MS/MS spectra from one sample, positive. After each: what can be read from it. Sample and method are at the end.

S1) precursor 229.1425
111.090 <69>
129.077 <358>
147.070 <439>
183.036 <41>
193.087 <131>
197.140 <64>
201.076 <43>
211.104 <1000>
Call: Ion formula C12H21O4+; adduct and structure open. This scan alone may not settle the call. Some main peaks are unassigned, so the spectrum may be mixed. It comes off at 10.1 min.

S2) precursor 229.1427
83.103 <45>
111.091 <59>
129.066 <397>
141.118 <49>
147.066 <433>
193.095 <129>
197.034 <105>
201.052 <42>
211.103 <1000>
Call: Ion formula C12H21O4+; adduct and structure open. This scan alone may not settle the call. Some main peaks are unassigned, so the spectrum may be mixed. It comes off at 10.1 min.

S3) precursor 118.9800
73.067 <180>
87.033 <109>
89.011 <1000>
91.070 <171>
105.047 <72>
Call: Likely inorganic or metal-containing ion. This scan alone may not settle the call. Confidence 0.78. It comes off at 10.1 min.

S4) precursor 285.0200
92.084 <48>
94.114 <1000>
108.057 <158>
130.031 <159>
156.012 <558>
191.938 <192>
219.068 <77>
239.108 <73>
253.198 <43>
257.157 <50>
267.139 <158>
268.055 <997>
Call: Best ion formula, uncertain: C10H10ClN4O2S+. Some main peaks are unassigned, so the spectrum may be mixed. It comes off at 10.1 min.

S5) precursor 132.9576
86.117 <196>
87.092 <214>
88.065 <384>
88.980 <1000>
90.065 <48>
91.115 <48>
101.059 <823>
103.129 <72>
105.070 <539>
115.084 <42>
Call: Likely inorganic or metal-containing ion. This scan alone may not settle the call. Confidence 0.73. It comes off at 10.0 min.

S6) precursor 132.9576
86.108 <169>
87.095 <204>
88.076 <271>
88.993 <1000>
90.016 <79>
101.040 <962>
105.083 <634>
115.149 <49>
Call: Likely inorganic or metal-containing ion. This scan alone may not settle the call. Confidence 0.76. It comes off at 10.1 min.

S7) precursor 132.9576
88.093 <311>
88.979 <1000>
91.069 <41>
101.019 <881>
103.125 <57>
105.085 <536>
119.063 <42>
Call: Likely inorganic or metal-containing ion. This scan alone may not settle the call. Confidence 0.75. It comes off at 10.0 min.

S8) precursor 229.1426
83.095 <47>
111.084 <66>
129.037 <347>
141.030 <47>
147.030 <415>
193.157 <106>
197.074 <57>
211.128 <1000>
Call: Best ion formula, uncertain: C12H21O4+. This scan alone may not settle the call. It comes off at 10.0 min.

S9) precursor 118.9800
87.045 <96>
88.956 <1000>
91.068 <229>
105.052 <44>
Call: Likely inorganic or metal-containing ion. This scan alone may not settle the call. Confidence 0.78. It comes off at 10.1 min.

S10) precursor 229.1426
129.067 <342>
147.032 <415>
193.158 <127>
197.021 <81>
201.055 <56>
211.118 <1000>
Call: Best ion formula, uncertain: C12H21O4+. This scan alone may not settle the call. Some main peaks are unassigned, so the spectrum may be mixed. It comes off at 10.1 min.

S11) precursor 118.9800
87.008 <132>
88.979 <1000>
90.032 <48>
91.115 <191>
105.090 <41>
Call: Likely inorganic or metal-containing ion. This scan alone may not settle the call. Confidence 0.78. It comes off at 10.1 min.

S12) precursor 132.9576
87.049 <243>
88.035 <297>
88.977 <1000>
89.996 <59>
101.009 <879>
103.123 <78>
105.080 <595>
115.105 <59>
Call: Likely inorganic or metal-containing ion. This scan alone may not settle the call. Confidence 0.74. It comes off at 10.0 min.

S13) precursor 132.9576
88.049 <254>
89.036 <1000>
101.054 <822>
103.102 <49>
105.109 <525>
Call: Likely inorganic or metal-containing ion. This scan alone may not settle the call. Confidence 0.71. It comes off at 10.1 min.

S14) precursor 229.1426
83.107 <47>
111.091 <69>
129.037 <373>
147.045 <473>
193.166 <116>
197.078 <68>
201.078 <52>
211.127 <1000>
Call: Best ion formula, uncertain: C12H21O4+. This scan alone may not settle the call. Some main peaks are unassigned, so the spectrum may be mixed. It comes off at 10.0 min.

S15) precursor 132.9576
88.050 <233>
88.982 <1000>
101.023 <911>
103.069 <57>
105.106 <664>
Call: Likely inorganic or metal-containing ion. This scan alone may not settle the call. Confidence 0.77. It comes off at 10.1 min.

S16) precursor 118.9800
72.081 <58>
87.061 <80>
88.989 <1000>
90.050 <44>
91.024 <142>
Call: Likely inorganic or metal-containing ion. This scan alone may not settle the call. Confidence 0.78. It comes off at 10.0 min.

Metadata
Source: Homo sapiens
MS platform: LTQ Orbitrap Velos (Thermo Scientific)
Preparation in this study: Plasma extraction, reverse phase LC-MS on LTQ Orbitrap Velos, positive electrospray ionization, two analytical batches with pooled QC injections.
Material: maternal plasma
Dataset: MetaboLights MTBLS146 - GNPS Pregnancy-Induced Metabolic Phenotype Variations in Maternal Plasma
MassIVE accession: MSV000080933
